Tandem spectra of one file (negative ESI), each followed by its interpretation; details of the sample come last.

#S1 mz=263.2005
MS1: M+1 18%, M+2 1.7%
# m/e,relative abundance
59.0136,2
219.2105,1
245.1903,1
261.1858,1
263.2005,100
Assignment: Tentatively the lipid FA 17:3 (C17H28O2, [M-H]-). It comes off at 297 s. Energy setting: 30.
Peak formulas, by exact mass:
- 263.2005 C17H27O2- precursor
- 245.1903 C17H25O-
- 219.2105 C16H27-
- 59.0136 C2H3O2-

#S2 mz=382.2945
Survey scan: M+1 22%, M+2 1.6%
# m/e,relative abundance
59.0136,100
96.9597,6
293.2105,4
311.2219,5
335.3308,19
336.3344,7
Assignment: C22H40NO4-; most likely C22H41NO4 as [M-H]-. No structure assigned. It comes off at 297 s. Energy setting: 30.
Peak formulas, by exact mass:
- 311.2219 C18H31O4-
- 293.2105 C18H29O3-
- 59.0136 C2H3O2-

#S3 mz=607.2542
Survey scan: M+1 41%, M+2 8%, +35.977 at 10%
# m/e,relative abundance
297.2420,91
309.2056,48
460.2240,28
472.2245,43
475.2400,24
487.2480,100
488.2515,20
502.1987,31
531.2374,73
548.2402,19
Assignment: Unknown. It comes off at 299 s. Energy setting: 30.

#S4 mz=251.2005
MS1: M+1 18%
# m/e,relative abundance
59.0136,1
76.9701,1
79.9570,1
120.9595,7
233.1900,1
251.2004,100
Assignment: Ion formula C16H27O2-; adduct and structure open. It comes off at 300 s. Energy setting: 30.

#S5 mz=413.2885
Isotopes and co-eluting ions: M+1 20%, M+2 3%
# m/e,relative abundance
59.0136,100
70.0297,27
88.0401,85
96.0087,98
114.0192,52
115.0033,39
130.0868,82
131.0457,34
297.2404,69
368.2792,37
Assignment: Fragments with one fitting formula: 130.0868 C6H12NO2-, 115.0033 C4H3O4-, 114.0192 C4H4NO3-, 96.0087 C4H2NO2-, 88.0401 C3H6NO2-, 70.0297 C3H4NO-, 59.0136 C2H3O2-. It comes off at 301 s. Energy setting: 30.

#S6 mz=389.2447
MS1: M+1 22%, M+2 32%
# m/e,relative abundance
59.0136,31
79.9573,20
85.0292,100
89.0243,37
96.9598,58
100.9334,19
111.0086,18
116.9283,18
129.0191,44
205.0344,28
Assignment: Fragments with one fitting formula: 129.0191 C5H5O4-, 111.0086 C5H3O3-, 89.0243 C3H5O3-, 85.0292 C4H5O2-, 59.0136 C2H3O2-. It comes off at 301 s. Energy setting: 30.

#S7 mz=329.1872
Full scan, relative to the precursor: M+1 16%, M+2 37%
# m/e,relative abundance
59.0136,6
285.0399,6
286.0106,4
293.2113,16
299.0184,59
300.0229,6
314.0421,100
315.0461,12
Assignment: Ion formula C18H30ClO3-; adduct and structure open. Another ion of the same compound would help confirm this. Some main peaks are unassigned, so the spectrum may be mixed. It comes off at 301 s. Energy setting: 30.

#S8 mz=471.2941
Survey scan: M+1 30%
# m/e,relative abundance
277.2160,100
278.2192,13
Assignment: C25H43O8-; most likely C25H44O8 as [M-H]-. No structure assigned. It comes off at 302 s. Energy setting: 30.
Peak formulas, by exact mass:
- 277.2160 C18H29O2-

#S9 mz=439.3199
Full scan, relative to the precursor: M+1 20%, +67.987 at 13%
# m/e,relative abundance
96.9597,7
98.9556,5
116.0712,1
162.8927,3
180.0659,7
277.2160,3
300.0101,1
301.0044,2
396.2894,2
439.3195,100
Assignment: Fragments with one fitting formula: 116.0712 C5H10NO2-. It comes off at 303 s. Energy setting: 30.

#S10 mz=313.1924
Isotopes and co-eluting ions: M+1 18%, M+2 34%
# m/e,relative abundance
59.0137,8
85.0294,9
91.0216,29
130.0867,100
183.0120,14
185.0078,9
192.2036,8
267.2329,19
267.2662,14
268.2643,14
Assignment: Ion formula C18H30ClO2-; adduct and structure open. Another ion of the same compound would help confirm this. It comes off at 303 s. Energy setting: 30.

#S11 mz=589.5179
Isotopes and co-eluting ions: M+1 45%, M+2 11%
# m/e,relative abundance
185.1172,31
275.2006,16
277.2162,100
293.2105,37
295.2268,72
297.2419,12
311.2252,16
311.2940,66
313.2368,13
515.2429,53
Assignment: C38H69O4-; most likely C38H70O4 as [M-H]-. No structure assigned. Class: Fatty Acyls. It comes off at 304 s. Energy setting: 30.
Peak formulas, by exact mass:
- 313.2368 C18H33O4-
- 311.2940 C20H39O2-
- 297.2419 C18H33O3-
- 295.2268 C18H31O3-
- 293.2105 C18H29O3-
- 277.2162 C18H29O2-
- 275.2006 C18H27O2-
- 185.1172 C10H17O3-
Ranked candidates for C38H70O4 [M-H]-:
- 8-icosanoyloxyoctadeca-9,12-dienoic acid, CCCCCC=CCC=CC(CCCCCCC(=O)O)OC(=O)CCCCCCCCCCCCCCCCCCC (0.30)
- not listed (0.70)

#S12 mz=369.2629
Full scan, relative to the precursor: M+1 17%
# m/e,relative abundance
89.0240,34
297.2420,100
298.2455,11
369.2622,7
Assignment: Tentatively the lipid FA 18:1;O ester of lactic acid (C21H38O5, [M-H]-). It comes off at 304 s. Energy setting: 30.
Peak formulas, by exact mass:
- 369.2622 C21H37O5- precursor
- 297.2420 C18H33O3-
- 89.0240 C3H5O3-

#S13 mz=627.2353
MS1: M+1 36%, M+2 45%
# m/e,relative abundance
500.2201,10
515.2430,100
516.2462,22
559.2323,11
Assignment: Tentative composition C35H36ClN4O5-. It comes off at 304 s. Energy setting: 30.
Peak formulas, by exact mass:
- 559.2323 C34H31N4O4-
- 515.2430 C33H31N4O2-
- 500.2201 C34H30NO3-

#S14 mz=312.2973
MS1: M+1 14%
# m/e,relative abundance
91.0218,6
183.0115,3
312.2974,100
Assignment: Tentative composition C20H39O2-. What was isolated is the M+1 isotope of that ion. It comes off at 304 s. Energy setting: 30.

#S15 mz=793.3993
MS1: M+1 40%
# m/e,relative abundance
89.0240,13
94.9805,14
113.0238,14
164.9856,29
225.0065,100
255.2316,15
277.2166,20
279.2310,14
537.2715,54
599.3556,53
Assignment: Fragments with one fitting formula: 113.0238 C5H5O3-, 89.0240 C3H5O3-. It comes off at 305 s. Energy setting: 30.

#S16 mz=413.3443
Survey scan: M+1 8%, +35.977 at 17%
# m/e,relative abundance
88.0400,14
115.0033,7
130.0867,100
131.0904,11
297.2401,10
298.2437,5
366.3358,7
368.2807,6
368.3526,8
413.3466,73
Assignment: C24H46NO4-; most likely C24H47NO4 as [M-H]-. No structure assigned. Class: Carboxylic acids and derivatives. What was isolated is the M+1 isotope of that ion. It comes off at 305 s. Energy setting: 30.

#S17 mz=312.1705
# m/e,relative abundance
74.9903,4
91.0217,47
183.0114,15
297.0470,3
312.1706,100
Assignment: C17H27O3S-; most likely C17H28O3S as [M-H]-. No structure assigned. What was isolated is the M+1 isotope of that ion. The spectrum may be mixed. It comes off at 306 s. Energy setting: 30.

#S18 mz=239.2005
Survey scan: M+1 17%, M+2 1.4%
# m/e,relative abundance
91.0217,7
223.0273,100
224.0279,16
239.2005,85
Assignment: C15H27O2-; most likely C15H28O2 as [M-H]-. No structure assigned. Some main peaks are unassigned, so the spectrum may be mixed. It comes off at 306 s. Energy setting: 30.

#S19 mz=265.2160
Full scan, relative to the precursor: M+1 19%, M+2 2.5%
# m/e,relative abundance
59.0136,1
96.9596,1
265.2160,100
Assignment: Ion formula C17H29O2-; adduct and structure open. It comes off at 307 s. Energy setting: 30.

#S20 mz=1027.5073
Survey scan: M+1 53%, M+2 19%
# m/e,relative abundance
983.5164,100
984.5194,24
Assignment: C51H79O21-; most likely C51H80O21 as [M-H]-. No structure assigned. It comes off at 308 s. Energy setting: 30.
Peak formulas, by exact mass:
- 983.5164 C50H79O19-
Ranked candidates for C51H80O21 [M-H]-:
- 3-(4'O-Malonyl)Rha(1-2)Gal(1-2)GluA-Soyasaponenol B( NMR), CC1OC(OC2C(OC3C(OC4CCC5(C)C(CCC6(C)C5CC=C5C7CC(C)(C)CC(O)C7(C)CCC56C)C4(C)CO)OC(C(=O)O)C(O)C3O)OC(CO)C(O)C2O)C(O)C(O)C1OC(=O)CC(=O)O (0.16)
- CC1OC(OC2CCC3(C)C(CCC4(C)C3C=CC35OCC6(CCC(C)(C)CC63)C(O)CC45C)C2(C)CO)C(OC2OC(COC(=O)CC(=O)O)C(O)C(O)C2O)C(OC2OC(CO)C(O)C(O)C2O)C1O (0.06)
- not listed (0.78)

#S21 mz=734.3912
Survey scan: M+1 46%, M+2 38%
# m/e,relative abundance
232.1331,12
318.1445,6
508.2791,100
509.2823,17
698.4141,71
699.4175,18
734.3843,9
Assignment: [M+Cl]- of C42H57N3O6; probably Antioxidant TH-1790, Cc1cc(C(C)(C)C)c(O)c(C)c1Cn1c(=O)n(Cc2c(C)cc(C(C)(C)C)c(O)c2C)c(=O)n(Cc2c(C)cc(C(C)(C)C)c(O)c2C)c1=O or a near isomer. Class: Benzene and substituted derivatives. It comes off at 308 s. Energy setting: 30.
Peak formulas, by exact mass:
- 734.3843 C42H57ClN3O6- precursor
- 698.4141 C42H56N3O6-
- 508.2791 C29H38N3O5-
- 318.1445 C16H20N3O4-
- 232.1331 C14H18NO2-
Ranked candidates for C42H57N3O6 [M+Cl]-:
- Antioxidant TH-1790, Cc1cc(C(C)(C)C)c(O)c(C)c1Cn1c(=O)n(Cc2c(C)cc(C(C)(C)C)c(O)c2C)c(=O)n(Cc2c(C)cc(C(C)(C)C)c(O)c2C)c1=O (0.37)
- CCCCc1cc(C)c(Cn2c(=O)n(Cc3c(C)cc(CCCC)c(O)c3C)c(=O)n(Cc3c(C)cc(CCCC)c(O)c3C)c2=O)c(C)c1O (0.10)
- Cc1c(O)cc(C(C)(C)C)c(C)c1Cn1c(=O)n(Cc2c(C)c(O)cc(C(C)(C)C)c2C)c(=O)n(Cc2c(C)c(O)cc(C(C)(C)C)c2C)c1=O (0.10)
- CCC(C)c1cc(C)c(Cn2c(=O)n(Cc3c(C)cc(C(C)CC)c(O)c3C)c(=O)n(Cc3c(C)cc(C(C)CC)c(O)c3C)c2=O)c(C)c1O (0.05)
- CC(C)c1cc(Cn2c(=O)n(Cc3cc(C(C)C)c(O)c(C(C)C)c3)c(=O)n(Cc3cc(C(C)C)c(O)c(C(C)C)c3)c2=O)cc(C(C)C)c1O (0.05)
- not listed (0.33)

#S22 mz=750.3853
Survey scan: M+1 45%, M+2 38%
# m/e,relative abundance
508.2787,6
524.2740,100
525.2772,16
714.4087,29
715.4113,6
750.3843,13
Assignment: Tentative composition C42H57ClN3O7-. It comes off at 309 s. Energy setting: 30.
Peak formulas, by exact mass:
- 750.3843 C42H57ClN3O7- precursor
- 714.4087 C42H56N3O7-
- 524.2740 C29H38N3O6-

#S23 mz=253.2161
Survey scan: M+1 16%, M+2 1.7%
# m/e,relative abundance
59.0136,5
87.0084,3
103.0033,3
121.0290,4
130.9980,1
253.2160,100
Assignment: Ion formula C16H29O2-; adduct and structure open. May be an in-source fragment. It comes off at 309 s. Energy setting: 30.

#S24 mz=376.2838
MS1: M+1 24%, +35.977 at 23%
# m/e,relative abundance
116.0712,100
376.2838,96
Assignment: Likely the lipid FA 18:3 amide of valine (C23H39NO3, [M-H]-). It comes off at 309 s. Energy setting: 30.
Peak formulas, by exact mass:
- 376.2838 C23H38NO3- precursor
- 116.0712 C5H10NO2-

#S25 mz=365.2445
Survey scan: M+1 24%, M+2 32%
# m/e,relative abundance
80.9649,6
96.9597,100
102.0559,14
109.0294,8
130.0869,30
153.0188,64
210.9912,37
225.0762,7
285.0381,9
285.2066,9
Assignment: Fragments with one fitting formula: 130.0869 C6H12NO2-, 109.0294 C6H5O2-, 102.0559 C4H8NO2-. It comes off at 309 s. Energy setting: 30.

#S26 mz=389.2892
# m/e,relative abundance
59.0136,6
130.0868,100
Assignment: Fragments with one fitting formula: 130.0868 C6H12NO2-, 59.0136 C2H3O2-. Tentative formulas, best first: C22H37N4O2- (78% of fragment height). It comes off at 310 s. Energy setting: 30.

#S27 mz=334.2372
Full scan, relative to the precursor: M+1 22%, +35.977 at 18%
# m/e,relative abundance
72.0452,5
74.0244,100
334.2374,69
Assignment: Likely the lipid FA 18:3 amide of glycine (C20H33NO3, [M-H]-). It comes off at 310 s. Energy setting: 30.
Peak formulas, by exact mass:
- 334.2374 C20H32NO3- precursor
- 74.0244 C2H4NO2-
- 72.0452 C3H6NO-

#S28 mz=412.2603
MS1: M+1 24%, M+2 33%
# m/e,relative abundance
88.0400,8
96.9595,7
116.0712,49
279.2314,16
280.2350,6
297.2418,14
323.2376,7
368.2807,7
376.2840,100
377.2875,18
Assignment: C23H39ClNO3-; most likely C23H39NO3 as [M+Cl]-. No structure assigned. It comes off at 311 s. Energy setting: 30.
Peak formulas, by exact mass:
- 376.2840 C23H38NO3-
- 297.2418 C18H33O3-
- 279.2314 C18H31O2-
- 116.0712 C5H10NO2-
- 88.0400 C3H6NO2-

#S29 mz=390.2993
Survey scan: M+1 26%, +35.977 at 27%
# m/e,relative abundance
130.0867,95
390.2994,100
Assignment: Tentatively the lipid FA 18:3 amide of leucine (C24H41NO3, [M-H]-). It comes off at 311 s. Energy setting: 30.
Peak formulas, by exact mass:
- 390.2994 C24H40NO3- precursor
- 130.0867 C6H12NO2-

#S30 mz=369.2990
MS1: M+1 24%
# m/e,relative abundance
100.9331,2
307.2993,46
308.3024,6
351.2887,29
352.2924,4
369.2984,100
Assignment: [M-H]- of C22H42O4; probably Docosanedioate, O=C(O)CCCCCCCCCCCCCCCCCCCCC(=O)O or a near isomer. Class: Fatty Acyls. It comes off at 313 s. Energy setting: 30.
Peak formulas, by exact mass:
- 369.2984 C22H41O4- precursor
- 351.2887 C22H39O3-
- 307.2993 C21H39O-
Ranked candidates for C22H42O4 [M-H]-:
- Docosanedioate, O=C(O)CCCCCCCCCCCCCCCCCCCCC(=O)O (0.74)
- not listed (0.26)

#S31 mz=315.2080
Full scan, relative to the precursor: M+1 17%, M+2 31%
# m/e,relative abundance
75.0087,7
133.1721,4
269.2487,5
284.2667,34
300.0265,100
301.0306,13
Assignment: Ion formula C18H32ClO2-; adduct and structure open. Another ion of the same compound would help confirm this. It comes off at 313 s. Energy setting: 30.

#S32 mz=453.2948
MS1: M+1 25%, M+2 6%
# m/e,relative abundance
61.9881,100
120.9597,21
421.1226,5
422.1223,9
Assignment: Tentative formulas, best first: C24H41N2O6- (37% of fragment height). It comes off at 313 s. Energy setting: 30.

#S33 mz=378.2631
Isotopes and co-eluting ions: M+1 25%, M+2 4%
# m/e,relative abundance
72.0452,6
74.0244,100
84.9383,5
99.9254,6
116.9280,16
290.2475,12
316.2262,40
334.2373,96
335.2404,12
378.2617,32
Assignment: Tentatively the lipid FA 18:3 amide of threonine (C22H37NO4, [M-H]-). It comes off at 313 s. Energy setting: 30.
Peak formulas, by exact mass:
- 378.2617 C22H36NO4- precursor
- 334.2373 C20H32NO3-
- 316.2262 C20H30NO2-
- 290.2475 C19H32NO-
- 74.0244 C2H4NO2-
- 72.0452 C3H6NO-

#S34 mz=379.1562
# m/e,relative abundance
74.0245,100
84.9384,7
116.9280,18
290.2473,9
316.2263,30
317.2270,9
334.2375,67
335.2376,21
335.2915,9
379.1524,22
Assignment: Fragments with one fitting formula: 74.0245 C2H4NO2-. The spectrum may be mixed. It comes off at 314 s. Energy setting: 30.

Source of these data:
Organism or sample type: Medicago sativa (alfalfa silage)
Mass spectrometer: Thermo Orbitrap Exploris 120
Method: negative mode
Material: alfalfa silage
Treatment: Lactiplantibacillus plantarum BX62 inoculation
Sample: sample source: BX62 Silage; chromatography: Reversed phase; Phenomenex Kinetex HILIC (50 x 2.1 mm, 2.6 μm); factor: BX62 inoculation
Study: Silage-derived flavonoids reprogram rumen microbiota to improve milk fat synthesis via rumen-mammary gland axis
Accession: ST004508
